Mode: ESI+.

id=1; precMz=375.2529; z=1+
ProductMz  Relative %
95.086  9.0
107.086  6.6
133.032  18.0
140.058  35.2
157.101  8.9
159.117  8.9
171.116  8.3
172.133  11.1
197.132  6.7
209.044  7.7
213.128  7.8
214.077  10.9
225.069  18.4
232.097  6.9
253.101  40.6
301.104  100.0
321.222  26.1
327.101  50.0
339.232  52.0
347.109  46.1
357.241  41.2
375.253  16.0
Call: Best ion formula, uncertain: C23H35O4+. Some main peaks are unassigned, so the spectrum may be mixed. Eluted at 264 s.

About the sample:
Source: Mus musculus
MS platform: Q Exactive
Sample metadata: time: day 75; health: healthy; treatment: normal diet (control); extract: methanol-water (4:1); method: C18 reverse phase, ESI positive, Q Exactive, microflow; diet phase: returned to normal diet; material: feces
Title: 09182020 Mouse diet study microflow
